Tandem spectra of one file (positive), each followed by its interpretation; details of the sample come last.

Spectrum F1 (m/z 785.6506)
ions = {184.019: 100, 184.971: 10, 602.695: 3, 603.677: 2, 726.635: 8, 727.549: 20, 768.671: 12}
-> Tentative composition C45H90N2O6P+. This scan alone may not settle the call. RT 59.1 min.

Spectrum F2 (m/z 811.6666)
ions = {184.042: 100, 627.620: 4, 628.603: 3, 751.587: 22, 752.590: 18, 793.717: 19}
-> Tentative composition C47H92N2O6P+. This ion alone may not settle the call. RT 59.2 min.

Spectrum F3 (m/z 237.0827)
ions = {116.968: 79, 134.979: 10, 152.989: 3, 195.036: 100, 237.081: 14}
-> Reads as calcium adduct ion (CaC8H21O3S+). RT 59.3 min.

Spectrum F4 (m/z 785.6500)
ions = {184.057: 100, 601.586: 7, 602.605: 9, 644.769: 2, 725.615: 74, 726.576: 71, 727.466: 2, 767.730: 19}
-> Tentative composition C45H90N2O6P+. This scan alone may not settle the call. RT 59.8 min.

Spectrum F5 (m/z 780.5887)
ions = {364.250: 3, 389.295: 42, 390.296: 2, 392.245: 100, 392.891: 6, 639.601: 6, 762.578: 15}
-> Tentative composition C45H83NO7P+. RT 60.0 min.

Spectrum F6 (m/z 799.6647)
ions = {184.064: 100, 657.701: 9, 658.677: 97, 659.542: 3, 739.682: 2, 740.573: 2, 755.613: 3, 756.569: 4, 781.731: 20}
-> Tentative composition C46H92N2O6P+. This scan alone may not settle the call. RT 60.1 min.

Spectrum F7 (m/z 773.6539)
ions = {184.016: (100, "C7H7NO3P+"), 632.621: 15, 755.664: 15}
-> A weak lead: PE-Cer 42:1;O2, C44H89N2O6P, [M+H]+. This scan alone may not settle the call. RT 60.5 min.

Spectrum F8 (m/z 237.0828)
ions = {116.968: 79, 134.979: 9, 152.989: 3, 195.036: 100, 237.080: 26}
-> Reads as calcium adduct ion (CaC8H21O3S+). RT 60.6 min.

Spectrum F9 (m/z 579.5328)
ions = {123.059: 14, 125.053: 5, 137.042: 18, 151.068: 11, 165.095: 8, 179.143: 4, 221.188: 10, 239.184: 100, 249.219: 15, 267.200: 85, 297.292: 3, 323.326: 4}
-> The ion is C37H71O4+. This scan alone may not settle the call. RT 62.4 min.

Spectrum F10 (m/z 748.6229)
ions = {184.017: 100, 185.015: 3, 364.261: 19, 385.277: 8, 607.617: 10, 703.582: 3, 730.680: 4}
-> Tentative composition C42H87NO7P+. This scan alone may not settle the call. RT 62.8 min.

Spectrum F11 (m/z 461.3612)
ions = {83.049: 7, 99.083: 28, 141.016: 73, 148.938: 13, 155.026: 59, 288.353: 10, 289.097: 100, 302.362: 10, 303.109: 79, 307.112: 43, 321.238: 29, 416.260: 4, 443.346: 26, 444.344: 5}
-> The ion is C29H49O4+. This scan alone may not settle the call. Much of the strong signal is not assigned to this ion. RT 64.8 min.

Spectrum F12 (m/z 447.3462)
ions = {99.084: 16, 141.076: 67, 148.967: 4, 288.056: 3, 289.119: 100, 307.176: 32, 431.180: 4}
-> Tentative composition C28H47O4+. This scan alone may not settle the call. Much of the strong signal is not assigned to this ion. RT 65.4 min.

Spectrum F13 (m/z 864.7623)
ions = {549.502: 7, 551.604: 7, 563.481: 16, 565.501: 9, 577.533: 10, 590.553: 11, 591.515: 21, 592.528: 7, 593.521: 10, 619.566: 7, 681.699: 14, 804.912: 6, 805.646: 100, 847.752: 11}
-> Tentative composition C53H102NO7+. This ion alone may not settle the call. Much of the strong signal is not assigned to this ion. RT 65.5 min.

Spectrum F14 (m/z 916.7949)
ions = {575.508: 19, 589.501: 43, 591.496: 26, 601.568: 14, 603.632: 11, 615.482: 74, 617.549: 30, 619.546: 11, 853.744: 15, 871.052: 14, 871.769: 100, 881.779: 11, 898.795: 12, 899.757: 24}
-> The ion is C57H106NO7+. This scan alone may not settle the call. RT 66.1 min.

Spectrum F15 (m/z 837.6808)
ions = {146.982: (12, "C2H5NaO4P+"), 614.622: 2, 632.634: 3, 654.616: 100, 778.609: (39, "C44H86NNaO6P+"), 837.681: (2, "C47H95N2NaO6P+ precursor")}
-> Probably SM 42:1;O2, C47H95N2O6P, as [M+Na]+. RT 66.6 min.

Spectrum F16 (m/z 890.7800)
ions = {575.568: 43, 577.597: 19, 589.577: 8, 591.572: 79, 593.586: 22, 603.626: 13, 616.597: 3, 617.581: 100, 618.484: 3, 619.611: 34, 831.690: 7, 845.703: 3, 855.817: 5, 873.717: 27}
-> The ion is C55H104NO7+. This scan alone may not settle the call. RT 66.7 min.

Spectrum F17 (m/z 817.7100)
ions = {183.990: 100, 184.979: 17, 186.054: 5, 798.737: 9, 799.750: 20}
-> Tentative composition C47H98N2O6P+. This scan alone may not settle the call. RT 67.0 min.

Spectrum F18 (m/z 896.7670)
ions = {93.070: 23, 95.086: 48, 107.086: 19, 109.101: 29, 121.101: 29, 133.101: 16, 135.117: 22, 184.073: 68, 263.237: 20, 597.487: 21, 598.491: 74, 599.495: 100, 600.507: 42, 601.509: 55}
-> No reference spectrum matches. No formula scored well. Low-mass fragments fit 135.117 C10H15+, 133.101 C10H13+, 121.101 C9H13+, 109.101 C8H13+, 107.086 C8H11+, 95.086 C7H11+, 93.070 C7H9+. RT 67.9 min.

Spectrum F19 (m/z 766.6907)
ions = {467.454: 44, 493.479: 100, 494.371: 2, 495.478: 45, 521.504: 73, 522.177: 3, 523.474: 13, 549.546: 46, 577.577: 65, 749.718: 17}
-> Tentative composition C47H92NO6+. This scan alone may not settle the call. RT 68.1 min.

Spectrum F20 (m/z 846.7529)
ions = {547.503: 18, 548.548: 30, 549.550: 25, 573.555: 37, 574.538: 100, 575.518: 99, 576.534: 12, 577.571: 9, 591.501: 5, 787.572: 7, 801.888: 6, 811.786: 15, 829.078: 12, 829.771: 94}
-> Tentative composition C53H100NO6+. RT 68.3 min.

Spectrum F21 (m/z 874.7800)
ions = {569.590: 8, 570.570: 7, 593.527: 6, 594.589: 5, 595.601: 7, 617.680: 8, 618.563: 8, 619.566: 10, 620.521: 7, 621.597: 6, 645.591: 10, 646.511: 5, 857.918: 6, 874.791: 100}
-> Tentative composition C55H104NO6+. This scan alone may not settle the call. RT 68.5 min.

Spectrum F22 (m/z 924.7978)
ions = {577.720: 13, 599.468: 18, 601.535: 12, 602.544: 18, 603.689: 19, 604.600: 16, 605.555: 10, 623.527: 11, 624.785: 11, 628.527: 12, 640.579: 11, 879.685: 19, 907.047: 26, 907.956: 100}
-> Tentative composition C59H106NO6+. RT 68.7 min.

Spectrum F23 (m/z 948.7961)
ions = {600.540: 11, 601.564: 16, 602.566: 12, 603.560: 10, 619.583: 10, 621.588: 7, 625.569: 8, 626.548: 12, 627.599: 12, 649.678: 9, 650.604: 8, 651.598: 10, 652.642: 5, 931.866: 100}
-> Tentative composition C61H106NO6+. This scan alone may not settle the call. Much of the strong signal is not assigned to this ion. RT 68.8 min.

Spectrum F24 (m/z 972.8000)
ions = {339.327: (6, "C22H43O2+"), 340.297: 4, 599.549: 22, 625.582: (21, "C42H75NO2+•"), 626.601: (36, "C43H78O2+•"), 627.587: (37, "C46H75+"), 649.570: (9, "C48H73+"), 650.576: (19, "C48H74+•"), 651.582: 19, 673.582: 6, 675.598: (18, "C46H77NO2+•"), 699.672: 5, 937.873: 6, 955.840: 100}
-> Tentative composition C63H106NO6+. RT 68.8 min.

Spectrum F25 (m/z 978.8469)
ions = {493.485: 55, 599.579: (50, "C41H75O2+"), 600.592: (43, "C37H78NO4+"), 603.610: (37, "C41H79O2+"), 622.494: (58, "C41H66O4+•"), 648.582: (33, "C45H76O2+•"), 650.642: (40, "C42H84NO3+"), 696.576: 23, 697.824: 26, 698.618: (62, "C46H82O4+•"), 915.970: 27, 918.657: 22, 943.873: 31, 960.923: 100}
-> The ion is C63H112NO6+. RT 68.9 min.

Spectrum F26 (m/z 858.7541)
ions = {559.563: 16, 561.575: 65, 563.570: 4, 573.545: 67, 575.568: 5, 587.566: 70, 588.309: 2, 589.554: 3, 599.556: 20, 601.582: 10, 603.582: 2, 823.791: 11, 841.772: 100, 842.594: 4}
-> The ion is C54H100NO6+. This scan alone may not settle the call. Much of the strong signal is not assigned to this ion. RT 68.9 min.

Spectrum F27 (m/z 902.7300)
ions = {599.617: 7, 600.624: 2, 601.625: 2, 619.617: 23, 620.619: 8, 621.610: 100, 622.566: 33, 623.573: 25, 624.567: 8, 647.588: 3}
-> Tentative composition C57H98NaO6+. What was isolated is the M+1 isotope of that ion. RT 68.9 min.

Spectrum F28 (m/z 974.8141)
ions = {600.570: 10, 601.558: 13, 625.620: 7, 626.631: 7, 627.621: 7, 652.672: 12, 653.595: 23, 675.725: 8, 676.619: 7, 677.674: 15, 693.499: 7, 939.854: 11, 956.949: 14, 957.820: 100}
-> Tentative composition C63H108NO6+. RT 69.0 min.

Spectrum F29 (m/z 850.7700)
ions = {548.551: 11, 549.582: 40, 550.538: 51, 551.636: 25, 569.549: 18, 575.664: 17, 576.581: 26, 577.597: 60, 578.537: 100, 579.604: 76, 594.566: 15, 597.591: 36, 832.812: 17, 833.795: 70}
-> Tentative composition C53H102NO6+. What was isolated is the M+2 isotope of that ion. RT 69.2 min.

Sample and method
Organism: Mus musculus
Instrument: LTQ Orbitrap Velos
Material: lung
Method: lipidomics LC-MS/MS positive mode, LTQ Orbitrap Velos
Time: 2 days
Study: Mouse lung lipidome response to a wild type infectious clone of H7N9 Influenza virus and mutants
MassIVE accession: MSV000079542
